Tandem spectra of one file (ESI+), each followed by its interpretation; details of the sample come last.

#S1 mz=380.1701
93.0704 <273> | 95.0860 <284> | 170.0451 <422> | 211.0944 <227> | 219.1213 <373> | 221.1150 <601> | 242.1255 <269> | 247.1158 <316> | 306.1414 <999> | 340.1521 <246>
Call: Fragments: 170.0451 C7H8NO4+, 95.0860 C7H11+, 93.0704 C7H9+. Tentative composition C19H26NO7+. Eluted at 13.3 min.

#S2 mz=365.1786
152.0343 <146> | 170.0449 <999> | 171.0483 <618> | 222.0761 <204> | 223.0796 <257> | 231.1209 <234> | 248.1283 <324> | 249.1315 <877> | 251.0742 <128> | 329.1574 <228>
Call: Neutral losses: 2 H2O to 329.1574. Eluted at 13.3 min.

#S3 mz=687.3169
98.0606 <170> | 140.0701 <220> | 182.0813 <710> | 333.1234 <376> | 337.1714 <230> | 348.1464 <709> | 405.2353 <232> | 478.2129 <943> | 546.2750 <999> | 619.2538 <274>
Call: Neutral losses: C5H8 to 619.2538. Low-mass fragments fit 98.0606 C5H8NO+. Eluted at 15.0 min.

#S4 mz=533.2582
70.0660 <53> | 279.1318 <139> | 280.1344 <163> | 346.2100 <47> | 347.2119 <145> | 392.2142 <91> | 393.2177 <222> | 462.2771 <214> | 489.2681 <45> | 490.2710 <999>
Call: Tentative composition C24H38N4NaO8+. This ion alone may not settle the call. Much of the strong signal is not assigned to this ion. Eluted at 13.6 min.

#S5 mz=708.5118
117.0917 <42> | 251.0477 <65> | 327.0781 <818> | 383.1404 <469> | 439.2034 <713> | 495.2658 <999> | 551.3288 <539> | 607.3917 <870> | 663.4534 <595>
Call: Tentative formulas, best first: C44H71NO4P+ (score 0.18, explains 90%). Eluted at 13.7 min.

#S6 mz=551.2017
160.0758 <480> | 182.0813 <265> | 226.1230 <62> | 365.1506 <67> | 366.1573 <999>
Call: Tentative formulas, best first: C29H31N2O9+ (score 0.12, explains 82%). Eluted at 14.5 min.

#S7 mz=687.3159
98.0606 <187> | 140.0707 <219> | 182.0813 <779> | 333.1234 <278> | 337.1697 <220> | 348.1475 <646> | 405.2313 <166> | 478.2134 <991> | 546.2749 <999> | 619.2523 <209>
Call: Low-mass fragments fit 140.0707 C7H10NO2+, 98.0606 C5H8NO+. Eluted at 14.8 min.

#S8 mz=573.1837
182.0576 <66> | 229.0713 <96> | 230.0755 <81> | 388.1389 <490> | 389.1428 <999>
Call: Tentative formulas, best first: C29H30N2NaO9+ (score 0.13, explains 78%). Eluted at 14.7 min.

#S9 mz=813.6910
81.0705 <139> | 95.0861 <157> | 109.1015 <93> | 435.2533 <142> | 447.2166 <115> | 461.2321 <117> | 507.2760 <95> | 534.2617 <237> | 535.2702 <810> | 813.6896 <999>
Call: Low-mass fragments fit 109.1015 C8H13+, 95.0861 C7H11+, 81.0705 C6H9+. Eluted at 15.1 min.

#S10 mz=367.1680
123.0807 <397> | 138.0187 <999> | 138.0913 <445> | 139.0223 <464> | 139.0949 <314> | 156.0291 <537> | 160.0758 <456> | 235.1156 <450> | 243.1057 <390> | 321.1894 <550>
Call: Low-mass fragments fit 138.0913 C8H12NO+, 123.0807 C8H11O+. Eluted at 15.1 min.

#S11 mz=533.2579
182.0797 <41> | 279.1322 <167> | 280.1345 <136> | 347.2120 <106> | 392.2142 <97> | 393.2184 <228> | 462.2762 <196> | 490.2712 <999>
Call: Tentative composition C24H38N4NaO8+. This ion alone may not settle the call. Much of the strong signal is not assigned to this ion. Eluted at 13.2 min.

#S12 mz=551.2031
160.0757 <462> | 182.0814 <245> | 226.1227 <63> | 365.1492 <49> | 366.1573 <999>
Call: Tentative formulas, best first: C29H31N2O9+ (score 0.13, explains 86%). Eluted at 14.5 min.

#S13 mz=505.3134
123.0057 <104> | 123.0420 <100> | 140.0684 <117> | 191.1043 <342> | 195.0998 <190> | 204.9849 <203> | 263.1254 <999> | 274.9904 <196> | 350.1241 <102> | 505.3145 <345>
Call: Unassigned. Eluted at 13.2 min.

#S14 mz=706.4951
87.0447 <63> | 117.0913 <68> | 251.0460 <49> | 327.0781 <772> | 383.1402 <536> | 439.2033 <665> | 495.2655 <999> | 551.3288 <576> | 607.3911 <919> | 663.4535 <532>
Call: Low-mass fragments fit 117.0913 C6H13O2+, 87.0447 C4H7O2+. Eluted at 13.9 min.

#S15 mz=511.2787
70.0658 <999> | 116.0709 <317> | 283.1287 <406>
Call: Tentative composition C29H39N2O6+. This scan alone may not settle the call. Estimated probability 0.55. Eluted at 14.1 min.

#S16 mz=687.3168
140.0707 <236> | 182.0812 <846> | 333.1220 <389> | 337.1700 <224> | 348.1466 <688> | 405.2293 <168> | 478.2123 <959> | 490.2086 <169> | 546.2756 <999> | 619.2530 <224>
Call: Low-mass fragments fit 140.0707 C7H10NO2+. Eluted at 14.3 min.

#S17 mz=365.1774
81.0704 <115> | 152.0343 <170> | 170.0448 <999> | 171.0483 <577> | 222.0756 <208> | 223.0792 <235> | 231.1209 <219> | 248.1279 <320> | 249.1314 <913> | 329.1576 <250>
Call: Neutral losses: 2 H2O to 329.1576. Low-mass fragments fit 81.0704 C6H9+. Eluted at 13.0 min.

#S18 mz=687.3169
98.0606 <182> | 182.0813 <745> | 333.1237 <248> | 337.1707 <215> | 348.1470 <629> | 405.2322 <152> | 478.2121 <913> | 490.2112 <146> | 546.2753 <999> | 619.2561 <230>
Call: Neutral losses: C5H8 to 619.2561. Low-mass fragments fit 98.0606 C5H8NO+. Eluted at 14.9 min.

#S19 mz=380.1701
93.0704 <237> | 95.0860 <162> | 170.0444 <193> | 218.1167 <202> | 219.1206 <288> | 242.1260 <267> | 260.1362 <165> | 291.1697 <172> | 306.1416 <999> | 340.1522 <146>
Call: Neutral losses: C6H10O5 to 218.1167. Tentative composition C19H26NO7+. Eluted at 14.2 min.

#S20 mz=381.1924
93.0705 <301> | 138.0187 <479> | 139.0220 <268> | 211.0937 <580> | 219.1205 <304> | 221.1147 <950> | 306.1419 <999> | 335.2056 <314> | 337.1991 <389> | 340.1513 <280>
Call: Low-mass fragments fit 93.0705 C7H9+. Eluted at 13.6 min.

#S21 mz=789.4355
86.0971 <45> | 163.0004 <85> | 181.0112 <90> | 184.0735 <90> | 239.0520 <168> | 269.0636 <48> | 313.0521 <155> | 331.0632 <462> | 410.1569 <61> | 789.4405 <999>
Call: Likely formula C41H66O13 ([M+Na]+, ion C41H66NaO13+). Estimated probability 0.77. Eluted at 13.2 min.

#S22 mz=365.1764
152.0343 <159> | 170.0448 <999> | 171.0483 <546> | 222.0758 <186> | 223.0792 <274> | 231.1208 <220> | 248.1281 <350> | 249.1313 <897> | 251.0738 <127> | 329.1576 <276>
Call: No confident match or formula. Eluted at 13.3 min.

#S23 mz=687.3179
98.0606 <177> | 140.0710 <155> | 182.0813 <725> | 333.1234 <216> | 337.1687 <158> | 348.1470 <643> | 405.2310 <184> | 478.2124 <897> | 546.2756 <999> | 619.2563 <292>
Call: Neutral losses: C5H8 to 619.2563. Low-mass fragments fit 140.0710 C7H10NO2+, 98.0606 C5H8NO+. Eluted at 14.4 min.

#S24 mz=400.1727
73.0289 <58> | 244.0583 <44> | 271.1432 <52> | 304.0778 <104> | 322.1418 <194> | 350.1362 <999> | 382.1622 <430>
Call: Neutral losses: H2O to 382.1622. Low-mass fragments fit 73.0289 C3H5O2+. Tentative formulas, best first: C17H26N3O8+ (score 0.13, explains 93%). Eluted at 14.7 min.

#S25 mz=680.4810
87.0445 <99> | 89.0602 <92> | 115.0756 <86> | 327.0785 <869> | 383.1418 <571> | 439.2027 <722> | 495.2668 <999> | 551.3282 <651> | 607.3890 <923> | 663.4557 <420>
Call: Neutral losses: NH3 to 663.4557. [M+NH4]+ of C42H63O4P, probably Tris(2,4-di-tert-butylphenyl)phosphate, CC(C)(C)c1ccc(OP(=O)(Oc2ccc(C(C)(C)C)cc2C(C)(C)C)Oc2ccc(C(C)(C)C)cc2C(C)(C)C)c(C(C)(C)C)c1. Class: Organic phosphoric acids and derivatives. Estimated probability 0.82. Eluted at 13.8 min.
Candidates for C42H63O4P [M+NH4]+, with the chance of each: Tris(2,4-di-tert-butylphenyl)phosphate, CC(C)(C)c1ccc(OP(=O)(Oc2ccc(C(C)(C)C)cc2C(C)(C)C)Oc2ccc(C(C)(C)C)cc2C(C)(C)C)c(C(C)(C)C)c1 82% | not listed 18%

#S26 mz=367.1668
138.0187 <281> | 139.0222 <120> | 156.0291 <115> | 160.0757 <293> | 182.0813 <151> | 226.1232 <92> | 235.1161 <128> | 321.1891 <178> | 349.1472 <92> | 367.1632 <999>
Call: No confident match or formula. Eluted at 14.9 min.

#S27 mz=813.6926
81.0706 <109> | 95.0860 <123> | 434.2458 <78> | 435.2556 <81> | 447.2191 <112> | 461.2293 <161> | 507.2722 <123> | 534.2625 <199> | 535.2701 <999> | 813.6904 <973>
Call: Low-mass fragments fit 95.0860 C7H11+, 81.0706 C6H9+. Eluted at 15.1 min.

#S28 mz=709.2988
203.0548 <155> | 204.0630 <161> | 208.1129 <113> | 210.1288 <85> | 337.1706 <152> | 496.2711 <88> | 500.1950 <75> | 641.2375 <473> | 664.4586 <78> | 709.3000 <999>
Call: Neutral losses: C5H8 to 641.2375. Eluted at 15.0 min.

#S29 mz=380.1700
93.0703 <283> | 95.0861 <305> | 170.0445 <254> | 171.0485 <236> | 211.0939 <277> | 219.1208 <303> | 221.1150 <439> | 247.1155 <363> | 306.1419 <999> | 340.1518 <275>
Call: Main product ions: 170.0445 C7H8NO4+, 95.0861 C7H11+, 93.0703 C7H9+. Tentative composition C19H26NO7+. Eluted at 13.3 min.

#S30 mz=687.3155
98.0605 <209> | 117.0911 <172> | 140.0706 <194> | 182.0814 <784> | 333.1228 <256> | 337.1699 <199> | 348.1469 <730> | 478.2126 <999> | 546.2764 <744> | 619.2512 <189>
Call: Low-mass fragments fit 140.0706 C7H10NO2+, 117.0911 C6H13O2+, 98.0605 C5H8NO+. Eluted at 15.0 min.

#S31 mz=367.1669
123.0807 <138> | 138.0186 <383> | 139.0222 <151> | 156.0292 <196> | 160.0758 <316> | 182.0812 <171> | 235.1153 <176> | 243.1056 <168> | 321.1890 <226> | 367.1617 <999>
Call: Low-mass fragments fit 123.0807 C8H11O+. Eluted at 14.1 min.

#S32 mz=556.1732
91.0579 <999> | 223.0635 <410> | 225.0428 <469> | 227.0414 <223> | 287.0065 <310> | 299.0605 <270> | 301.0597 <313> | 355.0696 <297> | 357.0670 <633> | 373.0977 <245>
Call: Unknown. Eluted at 13.9 min.

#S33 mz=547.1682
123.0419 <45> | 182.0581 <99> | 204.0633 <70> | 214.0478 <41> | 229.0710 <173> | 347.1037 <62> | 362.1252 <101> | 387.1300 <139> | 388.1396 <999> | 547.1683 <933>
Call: Tentative formulas, best first: C27H28N2NaO9+ (score 0.09, explains 97%). Eluted at 14.1 min.

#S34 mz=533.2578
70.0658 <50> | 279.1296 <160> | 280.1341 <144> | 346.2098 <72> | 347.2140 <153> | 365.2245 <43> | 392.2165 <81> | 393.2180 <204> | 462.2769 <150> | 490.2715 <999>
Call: Tentative composition C24H38N4NaO8+. This ion alone may not settle the call. Much of the strong signal is not assigned to this ion. Eluted at 13.5 min.

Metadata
Organism or sample type: Streptomyces pratensis
MS platform: Q Exactive
This injection: extract: PBS; medium: SY; genotype: wild type
Data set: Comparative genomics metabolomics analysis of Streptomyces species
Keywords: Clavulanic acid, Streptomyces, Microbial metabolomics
